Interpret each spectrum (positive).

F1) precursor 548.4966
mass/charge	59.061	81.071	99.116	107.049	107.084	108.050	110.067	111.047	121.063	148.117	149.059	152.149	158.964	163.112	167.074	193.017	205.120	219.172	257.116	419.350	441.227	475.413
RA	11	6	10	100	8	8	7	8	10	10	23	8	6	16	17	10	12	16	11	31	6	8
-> Small ions: 107.049 C7H7O+, 99.116 C7H15+, 81.071 C6H9+, 59.061 C2H7N2+. Retention 1359 s.

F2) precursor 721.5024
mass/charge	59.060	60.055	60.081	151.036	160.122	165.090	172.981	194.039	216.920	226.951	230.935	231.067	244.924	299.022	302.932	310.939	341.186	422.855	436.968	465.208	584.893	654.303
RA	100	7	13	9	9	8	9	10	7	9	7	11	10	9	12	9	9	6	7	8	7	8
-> Small ions: 60.081 C3H10N+, 59.060 C2H7N2+. Retention 1540 s.

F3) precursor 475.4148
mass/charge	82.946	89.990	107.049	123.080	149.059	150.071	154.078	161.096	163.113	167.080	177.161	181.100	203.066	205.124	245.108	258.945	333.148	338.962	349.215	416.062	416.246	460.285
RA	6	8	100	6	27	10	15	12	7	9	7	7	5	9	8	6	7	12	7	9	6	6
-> Ranked ion formulas (unconfirmed): C31H55O3+ (score 0.52, explains 41%). Top candidate: [M+H]+ of C31H54O3. Under C31H55O3+: fragment formulas: 181.100 C14H13+, 161.096 C11H13O+, 149.059 C9H9O2+, 123.080 C8H11O+, 107.049 C7H7O+. Retention 1383 s.

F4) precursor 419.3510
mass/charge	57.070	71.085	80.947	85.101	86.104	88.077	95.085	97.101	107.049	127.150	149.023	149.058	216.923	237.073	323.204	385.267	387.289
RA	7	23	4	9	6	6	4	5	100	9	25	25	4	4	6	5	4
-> C27H47O3+; most likely C27H46O3 as [M+H]+. No structure assigned. This scan alone may not settle the call. Confidence 0.92. Retention 1454 s.
Ranked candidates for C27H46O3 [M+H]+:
  octadecyl 3-(4-hydroxyphenyl)propanoate, CCCCCCCCCCCCCCCCCCOC(=O)CCc1ccc(O)cc1 (0.30)
  3-(4-octadecoxyphenyl)propanoic acid, CCCCCCCCCCCCCCCCCCOc1ccc(CCC(=O)O)cc1 (0.03)
  none of these (0.67)
Peak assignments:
  57.070 C4H9+
  71.085 C5H11+
  85.101 C6H13+
  95.085 C7H11+
  97.101 C7H13+
  107.049 C7H7O+

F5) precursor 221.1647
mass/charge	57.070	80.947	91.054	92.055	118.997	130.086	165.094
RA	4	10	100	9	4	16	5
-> Best ion formula, uncertain: C13H21N2O+. The call may need more than this one scan. Confidence 0.70. Retention 1448 s.
Peak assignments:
  57.070 C4H9+ loss of C9H12N2O
  91.054 C7H7+ loss of C6H14N2O

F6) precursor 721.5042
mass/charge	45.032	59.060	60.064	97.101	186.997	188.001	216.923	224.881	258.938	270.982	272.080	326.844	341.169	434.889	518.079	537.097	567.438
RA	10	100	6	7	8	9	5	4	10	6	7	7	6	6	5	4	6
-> Small ions: 97.101 C7H13+, 59.060 C2H7N2+. Retention 1401 s.

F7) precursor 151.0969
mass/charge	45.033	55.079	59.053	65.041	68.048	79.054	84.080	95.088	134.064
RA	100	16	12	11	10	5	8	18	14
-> Small ions: 84.080 C5H10N+, 79.054 C6H7+, 45.033 C2H5O+. Retention 1526 s.

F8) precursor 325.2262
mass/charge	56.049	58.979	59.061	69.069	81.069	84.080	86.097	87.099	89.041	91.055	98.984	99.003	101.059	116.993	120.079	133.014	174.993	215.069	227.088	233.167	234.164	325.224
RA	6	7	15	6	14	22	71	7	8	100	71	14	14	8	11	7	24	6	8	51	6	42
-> [M]+ of C21H29N2O, probably Denatonium, CC[N+](CC)(CC(=O)Nc1c(C)cccc1C)Cc1ccccc1. Class: Carboxylic acids and derivatives. This scan alone may not settle the call. Confidence 0.81. Retention 1568 s.
Ranked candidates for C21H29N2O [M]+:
  Denatonium, CC[N+](CC)(CC(=O)Nc1c(C)cccc1C)Cc1ccccc1 (0.81)
  none of these (0.19)
Peak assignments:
  56.049 C3H6N+
  59.061 C2H7N2+
  69.069 C5H9+
  84.080 C5H10N+
  86.097 C5H12N+
  91.055 C7H7+ benzyl/tropylium
  325.224 C21H29N2O+ (precursor)

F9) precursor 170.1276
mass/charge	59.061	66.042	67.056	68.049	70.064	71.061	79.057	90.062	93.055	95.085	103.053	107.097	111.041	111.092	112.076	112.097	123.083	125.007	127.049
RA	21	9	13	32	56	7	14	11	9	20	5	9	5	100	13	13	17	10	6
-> C8H16N3O+; most likely C8H15N3O as [M+H]+. No structure assigned. Confidence 0.78. Retention 1532 s.
Peak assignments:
  59.061 C2H7N2+ loss of C6H9NO
  68.049 C4H6N+ loss of C4H10N2O
  70.064 C4H8N+ loss of C4H8N2O
  71.061 C3H7N2+ loss of C5H9NO
  95.085 C7H11+ loss of CH5N3O
  111.092 C6H11N2+ loss of C2H5NO
  112.076 C6H10NO+ loss of C2H6N2

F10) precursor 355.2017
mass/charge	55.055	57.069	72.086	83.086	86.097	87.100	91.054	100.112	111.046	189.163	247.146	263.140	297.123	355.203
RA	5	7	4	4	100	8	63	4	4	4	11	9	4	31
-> Small ions: 91.054 C7H7+, 86.097 C5H12N+, 57.069 C4H9+, 55.055 C4H7+. Ranked ion formulas (unconfirmed): C21H27N2O3+ (score 0.21, explains 69%). Retention 1546 s.

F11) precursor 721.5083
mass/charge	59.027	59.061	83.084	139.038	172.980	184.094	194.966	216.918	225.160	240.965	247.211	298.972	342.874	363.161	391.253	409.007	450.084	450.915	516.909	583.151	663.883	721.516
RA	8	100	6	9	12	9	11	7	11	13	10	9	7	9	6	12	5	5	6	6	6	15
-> Small ions: 83.084 C6H11+, 59.061 C2H7N2+. Retention 1596 s.

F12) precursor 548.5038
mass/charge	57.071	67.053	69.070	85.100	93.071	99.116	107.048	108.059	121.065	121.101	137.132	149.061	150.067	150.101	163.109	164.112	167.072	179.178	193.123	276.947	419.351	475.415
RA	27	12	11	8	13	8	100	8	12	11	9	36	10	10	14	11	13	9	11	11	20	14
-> Small ions: 137.132 C10H17+, 121.101 C9H13+, 121.065 C8H9O+, 99.116 C7H15+, 93.071 C7H9+, 85.100 C6H13+, 69.070 C5H9+, 67.053 C5H7+. Retention 1330 s.

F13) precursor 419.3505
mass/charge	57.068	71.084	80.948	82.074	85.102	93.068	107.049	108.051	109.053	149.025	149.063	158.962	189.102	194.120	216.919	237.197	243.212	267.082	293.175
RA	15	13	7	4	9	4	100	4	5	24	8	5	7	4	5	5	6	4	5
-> Best ion formula, uncertain: C27H47O3+. This scan alone may not settle the call. Confidence 0.86. Retention 1531 s.
Ranked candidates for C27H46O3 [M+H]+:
  21-(4-hydroxyphenyl)henicosanoic acid, O=C(O)CCCCCCCCCCCCCCCCCCCCc1ccc(O)cc1 (0.12)
  octadecyl 3-(4-hydroxyphenyl)propanoate, CCCCCCCCCCCCCCCCCCOC(=O)CCc1ccc(O)cc1 (0.06)
  none of these (0.82)
Peak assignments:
  107.049 C7H7O+
  243.212 C18H27+ loss of C9H20O3

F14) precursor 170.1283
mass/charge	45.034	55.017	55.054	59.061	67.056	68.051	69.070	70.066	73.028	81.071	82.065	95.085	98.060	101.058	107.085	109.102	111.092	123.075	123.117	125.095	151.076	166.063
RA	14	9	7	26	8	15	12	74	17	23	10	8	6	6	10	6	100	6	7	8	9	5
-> C8H16N3O+; most likely C8H15N3O as [M+H]+. No structure assigned. Confidence 0.74. Retention 1378 s.
Ranked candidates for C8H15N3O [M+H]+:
  1-(3-amino-3,8-diazabicyclo[3.2.1]octan-8-yl)ethanone, CC(=O)N1C2CCC1CN(N)C2 (0.13)
  (2,4-dimethylpent-1-en-3-ylideneamino)urea, C=C(C)C(=NNC(N)=O)C(C)C (0.03)
  none of these (0.84)
Peak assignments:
  45.034 C2H5O+ loss of C6H11N3
  55.017 C3H3O+ loss of C5H13N3
  55.054 C4H7+ loss of C4H9N3O
  59.061 C2H7N2+ loss of C6H9NO
  69.070 C5H9+ loss of C3H7N3O
  70.066 C4H8N+ loss of C4H8N2O
  81.071 C6H9+ loss of C2H7N3O
  82.065 C5H8N+ loss of C3H8N2O
  95.085 C7H11+ loss of CH5N3O
  98.060 C5H8NO+ loss of C3H8N2
  111.092 C6H11N2+ loss of C2H5NO

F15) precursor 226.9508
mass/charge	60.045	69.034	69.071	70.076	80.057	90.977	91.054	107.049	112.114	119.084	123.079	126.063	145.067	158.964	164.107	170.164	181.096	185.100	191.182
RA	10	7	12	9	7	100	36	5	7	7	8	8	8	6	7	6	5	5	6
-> Not annotated. Retention 1489 s.

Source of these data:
Mass spectrometer: Bruker Daltonics maXis series
Preparation in this study: Tissue powder extracted with MeOH:ammonium acetate buffer (polar) or MTBE:MeOH:water (lipid); UPLC-ESI-qTOF (Bruker maXis), positive mode, data-dependent MS/MS; polar extracts injected concentrated and 1:10 diluted.
Run type: pooled QC
Method: diluted 1:10 injection, positive mode
Study: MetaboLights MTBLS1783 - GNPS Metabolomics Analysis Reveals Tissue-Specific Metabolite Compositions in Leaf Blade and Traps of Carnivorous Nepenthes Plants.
Tags: GNPS Metabolomics MetaboLights
Accession: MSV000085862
